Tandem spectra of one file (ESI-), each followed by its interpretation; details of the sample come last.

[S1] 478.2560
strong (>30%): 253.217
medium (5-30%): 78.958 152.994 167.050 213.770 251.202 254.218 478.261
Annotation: Ion C22H41NO8P-, likely [M-H]- of C22H42NO8P; structure open. A better scan would help confirm this. Confidence 0.75. Eluted at 8.7 min. Energy setting: 40.
Candidates for C22H42NO8P [M-H]-, with the chance of each: CCCCCCC=CCCCCCCCC(=O)OCCCOP(=O)(O)OCC(N)C(=O)O (6%); CCCCCCC=CCCCCCCCC(=O)OCC(O)COP(=O)(O)OCCNC=O (in silico) (3%); CCCCCC=CCCCCCCCC(=O)NCCOP(=O)(O)OCC(O)COC(C)=O (3%); CCCCC=CCCCCCCCC(=O)NCCOP(=O)(O)OCC(O)COC(=O)CC (3%); other (85%)
Peaks: 253.217 C16H29O2-; 251.202 C16H27O2-; 167.050 C12H7O-; 78.958 O3P-

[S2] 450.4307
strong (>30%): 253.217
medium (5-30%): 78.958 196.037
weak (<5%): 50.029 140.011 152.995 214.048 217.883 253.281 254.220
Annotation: Ranked ion formulas (unconfirmed): C29H56NO2- 0.54. Top candidate: [M-H]- of C29H57NO2. The spectrum may be mixed. Eluted at 8.8 min. Energy setting: 40.

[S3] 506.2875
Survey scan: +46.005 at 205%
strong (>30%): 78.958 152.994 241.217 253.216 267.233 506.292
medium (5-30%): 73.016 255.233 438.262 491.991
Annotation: Best ion formula, uncertain: C24H45NO8P-. Class: Glycerophospholipids. Confidence 0.69. Eluted at 8.8 min. Energy setting: 40.
Peaks: 506.292 C24H45NO8P- (precursor); 438.262 C20H41NO7P- loss of C4H4O; 267.233 C17H31O2-; 255.233 C16H31O2-; 253.216 C16H29O2-; 241.217 C15H29O2-; 152.994 C3H6O5P-; 78.958 O3P-

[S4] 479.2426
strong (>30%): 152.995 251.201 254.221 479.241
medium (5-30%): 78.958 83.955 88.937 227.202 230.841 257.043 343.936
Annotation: Tentatively the lipid LPG 16:2 (C22H41O9P, [M-H]-). Confidence 0.51. Eluted at 8.8 min. Energy setting: 40.
Peaks: 479.241 C22H40O9P- (precursor); 251.201 C16H27O2-; 227.202 C14H27O2-; 152.995 C3H6O5P-; 78.958 O3P-

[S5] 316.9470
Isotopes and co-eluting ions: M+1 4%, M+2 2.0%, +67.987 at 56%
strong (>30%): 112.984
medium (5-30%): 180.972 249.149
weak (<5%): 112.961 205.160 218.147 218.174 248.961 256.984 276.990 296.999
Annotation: Likely salt cluster ion: C5HO6F6Na2-. Confidence 0.95. Eluted at 8.8 min. Energy setting: 40.

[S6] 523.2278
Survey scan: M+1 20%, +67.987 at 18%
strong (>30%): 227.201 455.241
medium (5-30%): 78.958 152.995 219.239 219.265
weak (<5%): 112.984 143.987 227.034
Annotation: Tentatively the lipid LPG 14:0 (C20H41O9P, [M-H+HCOONa]-). Another ion of the same compound would help confirm this. Confidence 0.84. Eluted at 8.8 min. Energy setting: 40.
Peaks: 227.201 C14H27O2-; 78.958 O3P-

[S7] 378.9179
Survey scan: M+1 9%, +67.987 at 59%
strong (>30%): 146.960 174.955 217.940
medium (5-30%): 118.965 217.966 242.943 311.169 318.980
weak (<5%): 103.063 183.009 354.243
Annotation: Likely inorganic or metal-containing ion. Confidence 0.80. Eluted at 8.8 min. Energy setting: 40.

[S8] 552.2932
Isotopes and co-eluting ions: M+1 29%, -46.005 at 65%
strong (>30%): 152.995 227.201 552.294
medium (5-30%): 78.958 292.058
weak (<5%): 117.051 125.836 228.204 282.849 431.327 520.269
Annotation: Best ion formula, uncertain: C25H47NO10P-. Confidence 0.73. Eluted at 8.8 min. Energy setting: 40.
Peaks: 552.294 C25H47NO10P- (precursor); 227.201 C14H27O2-; 152.995 C3H6O5P-; 78.958 O3P-

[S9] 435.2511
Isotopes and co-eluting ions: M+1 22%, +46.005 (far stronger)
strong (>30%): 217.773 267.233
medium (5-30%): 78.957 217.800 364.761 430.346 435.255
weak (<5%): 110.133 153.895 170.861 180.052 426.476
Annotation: Likely the lipid LPA 18:1 (C21H41O7P, [M-H]-). A better scan would help confirm this. Confidence 0.88. Eluted at 8.8 min. Energy setting: 40.
Peaks: 267.233 C17H31O2-; 78.957 O3P-

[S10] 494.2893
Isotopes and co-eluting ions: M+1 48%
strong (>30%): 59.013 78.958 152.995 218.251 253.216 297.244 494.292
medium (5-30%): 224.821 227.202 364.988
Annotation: Ranked ion formulas (unconfirmed): C23H45NO8P- 0.63. Top candidate: [M-H]- of C23H46NO8P. Under C23H45NO8P-: fragments: 297.244 C18H33O3-, 253.216 C16H29O2-, 227.202 C14H27O2-, 152.995 C3H6O5P-, 78.958 O3P-, 59.013 C2H3O2-. Eluted at 8.8 min. Energy setting: 40.

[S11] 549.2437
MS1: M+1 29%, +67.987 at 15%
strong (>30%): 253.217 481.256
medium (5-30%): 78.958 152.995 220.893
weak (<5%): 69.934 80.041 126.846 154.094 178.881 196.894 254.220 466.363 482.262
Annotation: Likely the lipid LPG 16:1 (C22H43O9P, [M-H+HCOONa]-). Another ion of the same compound would help confirm this. Confidence 0.81. Eluted at 8.8 min. Energy setting: 40.
Peaks: 253.217 C16H29O2-; 78.958 O3P-

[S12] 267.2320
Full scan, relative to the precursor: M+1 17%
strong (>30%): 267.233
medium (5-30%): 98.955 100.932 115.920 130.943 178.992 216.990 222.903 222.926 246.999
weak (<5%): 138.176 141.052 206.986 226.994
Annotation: The ion is C17H31O2-. May be an in-source fragment. Eluted at 8.8 min. Energy setting: 40.

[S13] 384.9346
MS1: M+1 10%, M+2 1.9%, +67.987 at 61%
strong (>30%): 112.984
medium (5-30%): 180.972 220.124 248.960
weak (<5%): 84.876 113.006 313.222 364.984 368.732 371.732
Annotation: Likely salt cluster ion: C6O6F9Na2-. Confidence 0.96. Eluted at 8.8 min. Energy setting: 40.

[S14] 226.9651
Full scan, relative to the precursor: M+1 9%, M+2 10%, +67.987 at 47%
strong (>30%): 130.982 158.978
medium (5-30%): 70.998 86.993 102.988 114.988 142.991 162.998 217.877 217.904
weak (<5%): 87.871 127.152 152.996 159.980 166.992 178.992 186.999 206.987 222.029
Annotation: Likely inorganic or metal-containing ion. A better scan would help confirm this. Confidence 0.78. Eluted at 8.8 min. Energy setting: 40.

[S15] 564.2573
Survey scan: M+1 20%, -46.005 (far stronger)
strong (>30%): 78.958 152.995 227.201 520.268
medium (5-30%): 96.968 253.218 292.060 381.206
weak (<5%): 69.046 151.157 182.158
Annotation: Best ion formula, uncertain: C25H43NO11P-. Confidence 0.62. Eluted at 8.8 min. Energy setting: 40.
Peaks: 520.268 C24H43NO9P- loss of CO2; 253.218 C16H29O2-; 227.201 C14H27O2-; 152.995 C3H6O5P-; 96.968 H2O4P-; 78.958 O3P-

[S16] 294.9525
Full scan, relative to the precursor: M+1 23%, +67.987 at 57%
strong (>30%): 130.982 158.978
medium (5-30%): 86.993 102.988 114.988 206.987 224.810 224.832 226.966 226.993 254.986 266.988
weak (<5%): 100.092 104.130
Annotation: Likely inorganic or metal-containing ion. Confidence 0.80. Eluted at 8.8 min. Energy setting: 40.

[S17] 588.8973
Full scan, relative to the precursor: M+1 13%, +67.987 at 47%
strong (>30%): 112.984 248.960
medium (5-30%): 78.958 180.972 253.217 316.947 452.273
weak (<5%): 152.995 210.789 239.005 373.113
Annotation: Likely inorganic or metal-containing ion. Confidence 0.80. Eluted at 8.8 min. Energy setting: 40.

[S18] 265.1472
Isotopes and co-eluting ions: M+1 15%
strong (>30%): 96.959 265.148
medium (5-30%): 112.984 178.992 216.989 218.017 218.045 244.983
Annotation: [M-H]- of C12H26O4S; probably Dodecyl sulfate, CCCCCCCCCCCCOS(=O)(=O)O or a near isomer. Class: Organic sulfuric acids and derivatives. Confidence 0.88. Eluted at 8.8 min. Energy setting: 40.
Candidates for C12H26O4S [M-H]-, with the chance of each: Dodecyl sulfate, CCCCCCCCCCCCOS(=O)(=O)O (88%); other (12%)
Peaks: 265.148 C12H25O4S- (precursor); 96.959 HO4S-

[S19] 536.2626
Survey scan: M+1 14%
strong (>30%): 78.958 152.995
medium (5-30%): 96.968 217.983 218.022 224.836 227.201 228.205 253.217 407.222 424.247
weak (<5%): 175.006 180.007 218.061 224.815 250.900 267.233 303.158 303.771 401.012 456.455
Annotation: Likely the lipid PS 18:1 (C24H44NO10P, [M-H]-). Confidence 0.86. Eluted at 8.8 min. Energy setting: 40.
Peaks: 424.247 C19H39NO7P-; 253.217 C16H29O2-; 227.201 C14H27O2-; 218.022 C7H9NO5P-; 217.983 C6H5NO6P-; 152.995 C3H6O5P-; 96.968 H2O4P-; 78.958 O3P-

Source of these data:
Organism: Edwardsiella tarda
MS platform: Agilent 6470A
Time: 5 h
Material: Bacterial cells
Strain: ATCC 15947
Medium: M9 minimal medium
Treatment: exogenous L-arginine
This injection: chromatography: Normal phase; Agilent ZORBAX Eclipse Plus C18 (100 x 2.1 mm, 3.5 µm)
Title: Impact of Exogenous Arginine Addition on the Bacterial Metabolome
